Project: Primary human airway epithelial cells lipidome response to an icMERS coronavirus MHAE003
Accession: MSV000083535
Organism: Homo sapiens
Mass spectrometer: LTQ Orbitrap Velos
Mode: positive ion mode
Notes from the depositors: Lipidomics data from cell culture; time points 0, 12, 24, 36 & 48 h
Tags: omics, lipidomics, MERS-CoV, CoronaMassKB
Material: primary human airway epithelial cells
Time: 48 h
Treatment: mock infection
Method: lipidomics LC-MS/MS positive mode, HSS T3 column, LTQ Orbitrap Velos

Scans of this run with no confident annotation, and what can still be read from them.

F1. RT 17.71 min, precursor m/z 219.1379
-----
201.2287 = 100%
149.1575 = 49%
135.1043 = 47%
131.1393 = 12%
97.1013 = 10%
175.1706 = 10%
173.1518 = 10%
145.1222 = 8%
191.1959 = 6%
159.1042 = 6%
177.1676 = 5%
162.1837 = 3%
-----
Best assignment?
Ion formula C14H19O2+; adduct and structure open. This scan alone may not settle the call. Much of the strong signal is not assigned to this ion.

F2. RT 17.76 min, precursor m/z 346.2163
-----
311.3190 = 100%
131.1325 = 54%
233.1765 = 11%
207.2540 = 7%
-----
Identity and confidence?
Tentative composition C24H28NO+. This scan alone may not settle the call. Much of the strong signal is not assigned to this ion.

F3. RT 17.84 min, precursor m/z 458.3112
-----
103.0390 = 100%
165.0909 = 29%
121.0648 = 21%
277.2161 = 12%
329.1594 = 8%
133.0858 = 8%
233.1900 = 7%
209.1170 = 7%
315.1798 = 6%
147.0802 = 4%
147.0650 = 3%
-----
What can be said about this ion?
Ion C24H44NO7+, likely [M+NH4]+ of C24H40O7; structure open. Likely class: Benzene and substituted derivatives.
Possible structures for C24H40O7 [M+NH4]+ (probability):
CCCCCC(C)(C)c1ccc(OCCOCCOCCOCCOCC(=O)O)cc1 20%
CC(C)(C)CC(C)(C)c1ccc(OCCOCCOCCOCCOCC(=O)O)cc1 (in silico) 16%
not listed 64%
Annotated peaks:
329.1594 = C16H25O7+ (loss of C8H19N)
315.1798 = C16H27O6+ (loss of C8H17NO)
277.2161 = C18H29O2+ (loss of C6H15NO5)
233.1900 = C16H25O+
209.1170 = C12H17O3+
165.0909 = C10H13O2+
121.0648 = C8H9O+
103.0390 = C4H7O3+

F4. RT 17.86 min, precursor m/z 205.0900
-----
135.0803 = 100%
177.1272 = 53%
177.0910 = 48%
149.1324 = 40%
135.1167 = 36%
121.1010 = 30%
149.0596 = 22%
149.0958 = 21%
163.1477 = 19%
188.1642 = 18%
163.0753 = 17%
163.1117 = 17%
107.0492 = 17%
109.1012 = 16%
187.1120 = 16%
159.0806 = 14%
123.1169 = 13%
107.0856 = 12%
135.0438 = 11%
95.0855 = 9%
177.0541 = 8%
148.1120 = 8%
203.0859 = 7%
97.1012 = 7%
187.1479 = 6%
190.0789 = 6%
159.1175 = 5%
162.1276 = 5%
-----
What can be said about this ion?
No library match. Formula: undetermined. Fragments with one fitting formula: 123.1169 C9H15+, 109.1012 C8H13+, 97.1012 C7H13+, 95.0855 C7H11+.

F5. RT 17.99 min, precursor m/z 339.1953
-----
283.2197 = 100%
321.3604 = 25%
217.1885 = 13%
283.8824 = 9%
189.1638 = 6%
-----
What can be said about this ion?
Ion formula C22H27O3+; adduct and structure open. This scan alone may not settle the call. Much of the strong signal is not assigned to this ion.

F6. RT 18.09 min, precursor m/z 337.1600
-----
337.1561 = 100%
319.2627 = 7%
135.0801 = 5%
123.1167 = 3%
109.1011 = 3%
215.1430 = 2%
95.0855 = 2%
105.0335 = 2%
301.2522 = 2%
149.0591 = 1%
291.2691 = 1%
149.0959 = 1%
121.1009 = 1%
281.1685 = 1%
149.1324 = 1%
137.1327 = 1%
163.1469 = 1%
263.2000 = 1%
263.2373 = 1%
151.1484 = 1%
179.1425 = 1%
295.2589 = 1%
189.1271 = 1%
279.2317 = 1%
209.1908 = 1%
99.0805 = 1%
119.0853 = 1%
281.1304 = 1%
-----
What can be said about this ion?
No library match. Formula: undetermined. Fragments with one fitting formula: 151.1484 C11H19+, 149.1324 C11H17+, 137.1327 C10H17+, 123.1167 C9H15+, 121.1009 C9H13+, 119.0853 C9H11+, 109.1011 C8H13+, 95.0855 C7H11+.

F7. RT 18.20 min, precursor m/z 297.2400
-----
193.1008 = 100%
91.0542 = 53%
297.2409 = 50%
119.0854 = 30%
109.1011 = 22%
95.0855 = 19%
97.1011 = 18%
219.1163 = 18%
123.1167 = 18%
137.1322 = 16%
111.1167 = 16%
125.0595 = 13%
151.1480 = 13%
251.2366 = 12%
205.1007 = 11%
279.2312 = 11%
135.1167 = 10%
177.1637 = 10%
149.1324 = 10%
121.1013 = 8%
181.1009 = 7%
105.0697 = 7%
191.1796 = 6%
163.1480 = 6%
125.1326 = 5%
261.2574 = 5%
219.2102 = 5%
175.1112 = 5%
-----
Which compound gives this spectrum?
Ion formula C18H33O3+; adduct and structure open.
Annotated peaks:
297.2409 = precursor
279.2312 = C18H31O2+ (loss of H2O)
251.2366 = C17H31O+ (loss of CH2O2)
219.2102 = C16H27+ (loss of C2H6O3)
191.1796 = C14H23+ (loss of C4H10O3)
177.1637 = C13H21+ (loss of C5H12O3)
163.1480 = C12H19+ (loss of C6H14O3)
151.1480 = C11H19+ (loss of C7H14O3)
149.1324 = C11H17+ (loss of C7H16O3)
137.1322 = C10H17+ (loss of C8H16O3)
135.1167 = C10H15+ (loss of C8H18O3)
125.1326 = C9H17+ (loss of C9H16O3)
125.0595 = C7H9O2+ (loss of C11H24O)
123.1167 = C9H15+ (loss of C9H18O3)
121.1013 = C9H13+ (loss of C9H20O3)
119.0854 = C9H11+ (loss of C9H22O3)
111.1167 = C8H15+ (loss of C10H18O3)
109.1011 = C8H13+ (loss of C10H20O3)
105.0697 = C8H9+ (loss of C10H24O3)
97.1011 = C7H13+
95.0855 = C7H11+
91.0542 = C7H7+

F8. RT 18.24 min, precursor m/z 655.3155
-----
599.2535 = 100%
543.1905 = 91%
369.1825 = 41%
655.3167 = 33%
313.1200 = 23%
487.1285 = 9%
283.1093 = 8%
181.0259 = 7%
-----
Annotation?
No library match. Tentative formulas, best first: C40H44N2NaO5+ (100% of fragment height). Mass differences fit C4H8 to 599.2535.

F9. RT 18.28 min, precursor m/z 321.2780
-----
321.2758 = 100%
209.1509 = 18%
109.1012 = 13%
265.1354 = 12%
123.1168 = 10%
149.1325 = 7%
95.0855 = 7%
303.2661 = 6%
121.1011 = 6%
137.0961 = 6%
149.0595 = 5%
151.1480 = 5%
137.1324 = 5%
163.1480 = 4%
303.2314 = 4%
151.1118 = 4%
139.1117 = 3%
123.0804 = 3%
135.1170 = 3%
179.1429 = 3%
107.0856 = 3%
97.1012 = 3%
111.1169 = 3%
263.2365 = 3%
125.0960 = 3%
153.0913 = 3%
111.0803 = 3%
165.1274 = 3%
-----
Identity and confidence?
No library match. Formula: undetermined. Fragments with one fitting formula: 163.1480 C12H19+, 151.1480 C11H19+, 149.1325 C11H17+, 137.1324 C10H17+, 135.1170 C10H15+, 123.1168 C9H15+, 121.1011 C9H13+, 111.1169 C8H15+, 109.1012 C8H13+, 107.0856 C8H11+, 97.1012 C7H13+, 95.0855 C7H11+.

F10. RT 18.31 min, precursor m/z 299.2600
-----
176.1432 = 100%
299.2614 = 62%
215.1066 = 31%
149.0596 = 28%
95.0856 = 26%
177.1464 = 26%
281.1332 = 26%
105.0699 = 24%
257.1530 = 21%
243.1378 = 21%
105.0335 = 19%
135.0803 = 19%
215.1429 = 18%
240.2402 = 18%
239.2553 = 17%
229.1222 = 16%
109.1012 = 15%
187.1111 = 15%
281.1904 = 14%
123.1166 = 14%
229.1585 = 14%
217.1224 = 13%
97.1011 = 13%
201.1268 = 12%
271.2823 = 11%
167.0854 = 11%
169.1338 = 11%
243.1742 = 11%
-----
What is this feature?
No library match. Formula: undetermined. Fragments with one fitting formula: 109.1012 C8H13+, 97.1011 C7H13+, 95.0856 C7H11+.

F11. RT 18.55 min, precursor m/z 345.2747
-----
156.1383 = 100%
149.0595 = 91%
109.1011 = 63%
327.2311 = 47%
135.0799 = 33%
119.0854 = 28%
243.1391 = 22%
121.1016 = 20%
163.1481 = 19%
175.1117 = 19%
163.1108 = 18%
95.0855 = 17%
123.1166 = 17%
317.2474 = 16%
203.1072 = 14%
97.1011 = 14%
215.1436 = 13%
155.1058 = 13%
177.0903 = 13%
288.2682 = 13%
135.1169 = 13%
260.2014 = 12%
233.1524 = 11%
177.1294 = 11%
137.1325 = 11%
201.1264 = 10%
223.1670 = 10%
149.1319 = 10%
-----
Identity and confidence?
Tentative composition C21H38NaO2+. Another ion of the same compound would help confirm this.

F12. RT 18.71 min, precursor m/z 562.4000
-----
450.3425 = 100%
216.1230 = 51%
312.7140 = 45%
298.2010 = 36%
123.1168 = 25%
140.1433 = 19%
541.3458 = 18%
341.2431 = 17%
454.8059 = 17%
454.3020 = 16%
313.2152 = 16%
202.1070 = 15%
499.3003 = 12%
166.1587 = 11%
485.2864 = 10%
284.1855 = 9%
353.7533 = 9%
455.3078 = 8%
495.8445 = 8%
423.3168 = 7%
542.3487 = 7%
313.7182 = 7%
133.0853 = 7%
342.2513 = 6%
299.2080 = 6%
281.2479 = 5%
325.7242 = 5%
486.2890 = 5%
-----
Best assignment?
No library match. Formula: undetermined. Fragments with one fitting formula: 166.1587 C11H20N+, 140.1433 C9H18N+, 123.1168 C9H15+.

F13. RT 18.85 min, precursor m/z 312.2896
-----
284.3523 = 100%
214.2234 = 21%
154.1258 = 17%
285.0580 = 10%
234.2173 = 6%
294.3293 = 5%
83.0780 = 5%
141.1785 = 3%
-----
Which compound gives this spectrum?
Tentative composition C19H38NO2+. Much of the strong signal is not assigned to this ion.

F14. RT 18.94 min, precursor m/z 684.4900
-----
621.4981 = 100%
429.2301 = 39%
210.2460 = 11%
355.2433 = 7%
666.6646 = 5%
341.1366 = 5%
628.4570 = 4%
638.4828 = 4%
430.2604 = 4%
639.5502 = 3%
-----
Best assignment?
Reads as siloxane background ion. This scan alone may not settle the call.

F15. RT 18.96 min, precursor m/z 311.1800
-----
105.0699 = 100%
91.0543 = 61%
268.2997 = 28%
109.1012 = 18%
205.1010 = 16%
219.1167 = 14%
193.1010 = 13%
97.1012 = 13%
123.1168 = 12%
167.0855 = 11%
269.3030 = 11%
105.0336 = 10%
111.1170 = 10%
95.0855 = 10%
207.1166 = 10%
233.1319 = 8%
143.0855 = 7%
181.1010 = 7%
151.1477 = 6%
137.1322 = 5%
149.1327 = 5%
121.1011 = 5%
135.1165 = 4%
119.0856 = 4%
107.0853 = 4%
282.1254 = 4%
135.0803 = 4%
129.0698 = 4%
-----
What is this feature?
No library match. Tentative formulas, best first: C24H23+ (85% of fragment height). Fragments with one fitting formula: 151.1477 C11H19+, 137.1322 C10H17+, 123.1168 C9H15+, 111.1170 C8H15+, 109.1012 C8H13+, 105.0699 C8H9+, 97.1012 C7H13+, 95.0855 C7H11+, 91.0543 C7H7+. Possible markers: 91.0543 (benzyl or tropylium).

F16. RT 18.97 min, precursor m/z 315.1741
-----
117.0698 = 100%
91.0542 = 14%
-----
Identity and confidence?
Tentative composition C23H23O+.
Annotated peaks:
117.0698 = C9H9+ (loss of C14H14O)
91.0542 = C7H7+

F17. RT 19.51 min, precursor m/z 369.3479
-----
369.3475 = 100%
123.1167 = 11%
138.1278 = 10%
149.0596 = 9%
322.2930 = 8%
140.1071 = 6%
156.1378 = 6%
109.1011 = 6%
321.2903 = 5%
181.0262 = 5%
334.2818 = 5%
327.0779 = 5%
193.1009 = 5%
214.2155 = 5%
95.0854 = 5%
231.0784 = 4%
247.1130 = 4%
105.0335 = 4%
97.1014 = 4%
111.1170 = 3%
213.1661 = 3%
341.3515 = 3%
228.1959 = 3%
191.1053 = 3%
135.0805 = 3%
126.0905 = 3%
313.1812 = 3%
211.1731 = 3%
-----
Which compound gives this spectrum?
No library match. Tentative formulas, best first: C22H45N2O2+ (67% of fragment height). Fragments with one fitting formula: 138.1278 C9H16N+, 123.1167 C9H15+, 111.1170 C8H15+, 109.1011 C8H13+, 97.1014 C7H13+, 95.0854 C7H11+.

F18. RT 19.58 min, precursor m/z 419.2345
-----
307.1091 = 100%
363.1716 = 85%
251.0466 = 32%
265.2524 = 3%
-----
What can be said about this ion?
[M+H]+ of C24H35O4P; a weak lead is CC(C)(C)c1ccc(OP(=O)(O)Oc2ccccc2C(C)(C)C)c(C(C)(C)C)c1 or something close to it. Likely class: Organic phosphoric acids and derivatives.
Possible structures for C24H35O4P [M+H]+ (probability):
CC(C)(C)c1ccc(OP(=O)(O)Oc2ccccc2C(C)(C)C)c(C(C)(C)C)c1 11%
CC(C)(C)c1ccc(OP(=O)(O)Oc2ccc(C(C)(C)C)cc2C(C)(C)C)cc1 (in silico) 5%
not listed 84%
Annotated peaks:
363.1716 = C20H28O4P+ (loss of C4H8)
307.1091 = C16H20O4P+ (loss of C8H16)
251.0466 = C12H12O4P+ (loss of C12H24)

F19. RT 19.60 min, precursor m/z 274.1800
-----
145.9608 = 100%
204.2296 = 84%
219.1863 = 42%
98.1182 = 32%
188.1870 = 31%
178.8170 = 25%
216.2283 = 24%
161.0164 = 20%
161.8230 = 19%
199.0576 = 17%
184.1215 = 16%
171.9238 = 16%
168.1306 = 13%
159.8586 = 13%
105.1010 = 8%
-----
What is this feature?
Tentative composition C17H24NO2+. This scan alone may not settle the call.
